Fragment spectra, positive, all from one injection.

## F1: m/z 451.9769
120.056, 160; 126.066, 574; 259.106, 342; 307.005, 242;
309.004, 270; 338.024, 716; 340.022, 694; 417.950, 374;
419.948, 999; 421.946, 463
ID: Fragments with one fitting formula: 126.066 C5H8N3O+, 120.056 C6H6N3+. No formula scored well. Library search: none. Retention time: 5.6 min.

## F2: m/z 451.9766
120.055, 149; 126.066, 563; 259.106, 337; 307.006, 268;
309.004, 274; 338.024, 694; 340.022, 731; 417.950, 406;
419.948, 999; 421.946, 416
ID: Precursor loses CH4O to 419.948. Fragments with one fitting formula: 120.055 C6H6N3+. No formula scored well. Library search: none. Retention time: 5.6 min.

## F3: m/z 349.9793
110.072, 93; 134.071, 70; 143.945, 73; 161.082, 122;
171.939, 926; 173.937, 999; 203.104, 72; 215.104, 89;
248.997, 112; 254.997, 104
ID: Reads as iron adduct ion (FeC13H12NO5S+). Estimated probability 0.54. Retention time: 5.4 min.

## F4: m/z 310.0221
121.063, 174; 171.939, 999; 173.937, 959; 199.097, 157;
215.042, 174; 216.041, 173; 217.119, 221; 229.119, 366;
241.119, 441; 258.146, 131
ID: No formula scored well. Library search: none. Retention time: 5.6 min.

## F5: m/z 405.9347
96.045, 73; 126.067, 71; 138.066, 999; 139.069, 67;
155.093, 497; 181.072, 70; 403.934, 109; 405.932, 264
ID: Fragments with one fitting formula: 155.093 C6H11N4O+, 138.066 C6H8N3O+, 96.045 C5H6NO+. No formula scored well. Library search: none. Retention time: 5.7 min.

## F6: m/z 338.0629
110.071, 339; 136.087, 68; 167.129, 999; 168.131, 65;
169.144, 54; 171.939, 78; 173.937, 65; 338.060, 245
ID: Fragments with one fitting formula: 136.087 C7H10N3+. No formula scored well. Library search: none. Retention time: 5.5 min.

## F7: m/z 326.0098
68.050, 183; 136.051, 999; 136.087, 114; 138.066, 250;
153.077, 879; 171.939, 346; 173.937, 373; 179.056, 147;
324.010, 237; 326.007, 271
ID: Fragments with one fitting formula: 68.050 C4H6N+. No formula scored well. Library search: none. Retention time: 5.4 min.

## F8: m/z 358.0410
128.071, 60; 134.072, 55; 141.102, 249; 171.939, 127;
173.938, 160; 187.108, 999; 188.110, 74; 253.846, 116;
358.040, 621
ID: Fragments with one fitting formula: 141.102 C7H13N2O+, 128.071 C6H10NO2+. No formula scored well. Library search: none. Retention time: 5.4 min.

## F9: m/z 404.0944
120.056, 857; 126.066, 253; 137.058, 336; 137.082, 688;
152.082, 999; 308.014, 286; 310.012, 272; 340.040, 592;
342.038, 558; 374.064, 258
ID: Fragments with one fitting formula: 152.082 C7H10N3O+, 126.066 C5H8N3O+, 120.056 C6H6N3+. No formula scored well. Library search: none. Retention time: 5.4 min.

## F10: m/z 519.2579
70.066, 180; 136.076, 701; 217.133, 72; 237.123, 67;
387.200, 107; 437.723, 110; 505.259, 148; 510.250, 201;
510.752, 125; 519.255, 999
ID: Fragments with one fitting formula: 70.066 C4H8N+. Commonly read as 70.066 (proline immonium), though other structures fit. No formula scored well. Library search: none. Retention time: 5.7 min.

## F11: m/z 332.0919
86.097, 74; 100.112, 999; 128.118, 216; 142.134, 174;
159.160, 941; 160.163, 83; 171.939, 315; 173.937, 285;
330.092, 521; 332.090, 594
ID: Fragments with one fitting formula: 142.134 C7H16N3+, 100.112 C6H14N+, 86.097 C5H12N+. No formula scored well. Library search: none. Retention time: 5.5 min.

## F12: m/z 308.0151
96.056, 999 C4H6N3+; 110.072, 123 C5H8N3+; 122.071, 334 C6H8N3+; 134.047, 77 C5H4N5+;
134.081, 88; 138.066, 268 C6H8N3O+; 171.939, 325 C5H3BrNO+; 173.937, 300;
293.003, 61; 308.013, 466 C11H11BrN5O+ (precursor)
ID: C11H11BrN5O+; most likely C11H10BrN5O as [M+H]+. No structure assigned. Estimated probability 0.87. Retention time: 5.5 min.

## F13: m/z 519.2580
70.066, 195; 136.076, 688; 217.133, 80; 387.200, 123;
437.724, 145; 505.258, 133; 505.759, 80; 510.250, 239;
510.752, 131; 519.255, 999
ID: Fragments with one fitting formula: 70.066 C4H8N+. Commonly read as 70.066 (proline immonium), though other structures fit. No formula scored well. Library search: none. Retention time: 5.8 min.

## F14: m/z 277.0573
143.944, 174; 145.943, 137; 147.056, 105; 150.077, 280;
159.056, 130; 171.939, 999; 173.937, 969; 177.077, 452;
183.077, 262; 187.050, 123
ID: No formula scored well. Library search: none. Retention time: 5.3 min.

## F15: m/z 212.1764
70.066, 33 C4H8N+; 109.101, 33 C8H13+; 126.128, 36 C8H16N+; 152.143, 328 C10H18N+;
153.147, 35; 170.154, 551 C10H20NO+; 171.157, 57; 212.175, 999 C11H22N3O+ (precursor)
ID: C11H22N3O+; most likely C11H21N3O as [M+H]+. No structure assigned. Estimated probability 0.81. Retention time: 5.7 min.

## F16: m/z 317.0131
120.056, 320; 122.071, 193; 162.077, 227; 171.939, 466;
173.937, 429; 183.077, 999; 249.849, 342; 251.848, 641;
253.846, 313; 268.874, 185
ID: No formula scored well. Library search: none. Retention time: 5.6 min.

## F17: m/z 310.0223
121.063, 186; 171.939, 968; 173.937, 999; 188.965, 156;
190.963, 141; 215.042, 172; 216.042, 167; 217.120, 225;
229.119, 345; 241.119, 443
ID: No formula scored well. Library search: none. Retention time: 5.7 min.

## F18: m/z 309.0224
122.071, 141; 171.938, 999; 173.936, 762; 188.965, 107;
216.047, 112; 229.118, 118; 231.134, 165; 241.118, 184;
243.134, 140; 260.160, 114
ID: No formula scored well. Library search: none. Retention time: 5.9 min.

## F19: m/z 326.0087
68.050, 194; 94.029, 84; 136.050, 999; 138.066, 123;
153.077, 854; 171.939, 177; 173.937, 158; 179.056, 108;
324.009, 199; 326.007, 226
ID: Fragments with one fitting formula: 94.029 C5H4NO+, 68.050 C4H6N+. No formula scored well. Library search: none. Retention time: 5.4 min.

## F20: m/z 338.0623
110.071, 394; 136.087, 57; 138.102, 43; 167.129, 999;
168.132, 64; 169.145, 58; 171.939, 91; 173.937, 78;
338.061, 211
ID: No formula scored well. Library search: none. Retention time: 5.5 min.

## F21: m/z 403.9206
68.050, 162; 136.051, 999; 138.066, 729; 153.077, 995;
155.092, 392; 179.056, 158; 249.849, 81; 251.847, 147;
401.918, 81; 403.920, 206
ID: Fragments with one fitting formula: 155.092 C6H11N4O+, 138.066 C6H8N3O+, 68.050 C4H6N+. No formula scored well. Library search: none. Retention time: 5.7 min.

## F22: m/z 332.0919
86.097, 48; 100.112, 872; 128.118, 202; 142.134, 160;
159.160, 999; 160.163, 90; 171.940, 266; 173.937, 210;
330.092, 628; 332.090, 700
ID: Fragments with one fitting formula: 142.134 C7H16N3+, 100.112 C6H14N+. No formula scored well. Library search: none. Retention time: 5.5 min.

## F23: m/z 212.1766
67.055, 26; 70.066, 42 C4H8N+; 109.101, 32 C8H13+; 152.143, 318 C10H18N+;
153.147, 27; 170.154, 548 C10H20NO+; 171.157, 48; 212.175, 999 C11H22N3O+ (precursor)
ID: C11H22N3O+; most likely C11H21N3O as [M+H]+. No structure assigned. Estimated probability 0.81. Retention time: 5.8 min.

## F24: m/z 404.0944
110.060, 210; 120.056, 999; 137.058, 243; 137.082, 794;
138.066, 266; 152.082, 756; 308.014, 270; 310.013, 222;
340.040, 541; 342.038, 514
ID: Fragments with one fitting formula: 138.066 C6H8N3O+, 110.060 C6H8NO+. No formula scored well. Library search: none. Retention time: 5.5 min.

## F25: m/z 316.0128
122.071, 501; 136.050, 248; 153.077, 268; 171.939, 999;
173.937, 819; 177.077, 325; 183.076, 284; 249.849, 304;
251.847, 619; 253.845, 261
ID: No formula scored well. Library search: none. Retention time: 5.7 min.

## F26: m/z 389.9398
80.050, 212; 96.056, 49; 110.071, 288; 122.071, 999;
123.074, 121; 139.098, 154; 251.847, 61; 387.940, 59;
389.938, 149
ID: Fragments with one fitting formula: 139.098 C6H11N4+, 80.050 C5H6N+. No formula scored well. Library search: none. Retention time: 5.8 min.

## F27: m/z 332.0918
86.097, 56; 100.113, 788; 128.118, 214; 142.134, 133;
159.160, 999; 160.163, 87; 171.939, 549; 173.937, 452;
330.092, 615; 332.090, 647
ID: Fragments with one fitting formula: 142.134 C7H16N3+, 100.113 C6H14N+, 86.097 C5H12N+. No formula scored well. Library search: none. Retention time: 5.5 min.

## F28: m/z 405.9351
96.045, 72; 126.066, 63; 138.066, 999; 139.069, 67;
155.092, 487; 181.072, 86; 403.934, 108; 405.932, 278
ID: Fragments with one fitting formula: 155.092 C6H11N4O+, 138.066 C6H8N3O+. No formula scored well. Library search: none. Retention time: 5.6 min.

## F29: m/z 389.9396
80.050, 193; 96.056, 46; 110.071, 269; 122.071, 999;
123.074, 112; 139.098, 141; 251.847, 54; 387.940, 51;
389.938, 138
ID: Fragments with one fitting formula: 139.098 C6H11N4+, 122.071 C6H8N3+, 80.050 C5H6N+. No formula scored well. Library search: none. Retention time: 5.8 min.

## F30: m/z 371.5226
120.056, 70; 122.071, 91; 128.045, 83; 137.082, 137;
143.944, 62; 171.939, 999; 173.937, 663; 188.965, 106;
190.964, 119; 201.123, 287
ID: Likely inorganic or metal-containing ion. Estimated probability 0.80. Retention time: 5.7 min.

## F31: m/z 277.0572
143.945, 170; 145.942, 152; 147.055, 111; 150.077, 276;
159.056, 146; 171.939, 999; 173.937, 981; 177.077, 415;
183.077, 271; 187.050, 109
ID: No formula scored well. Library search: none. Retention time: 5.3 min.

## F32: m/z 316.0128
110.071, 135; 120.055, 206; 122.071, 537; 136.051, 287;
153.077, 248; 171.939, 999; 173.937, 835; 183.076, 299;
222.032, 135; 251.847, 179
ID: Fragments with one fitting formula: 110.071 C5H8N3+. No formula scored well. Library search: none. Retention time: 5.7 min.

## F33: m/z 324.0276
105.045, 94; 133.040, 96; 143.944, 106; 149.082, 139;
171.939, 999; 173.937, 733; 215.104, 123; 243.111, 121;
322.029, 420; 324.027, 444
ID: Fragments with one fitting formula: 105.045 C6H5N2+. No formula scored well. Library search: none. Retention time: 5.8 min.

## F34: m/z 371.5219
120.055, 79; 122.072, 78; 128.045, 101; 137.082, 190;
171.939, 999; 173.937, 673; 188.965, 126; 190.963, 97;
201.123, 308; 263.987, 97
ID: Likely inorganic or metal-containing ion. Estimated probability 0.80. Retention time: 5.7 min.

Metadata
Source: Axinella (sponge)
Material: frozen sponge tissue
Extract: dichloromethane-methanol (1:1)
Method: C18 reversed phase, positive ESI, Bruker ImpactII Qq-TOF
Setting: Solomon Islands
Study: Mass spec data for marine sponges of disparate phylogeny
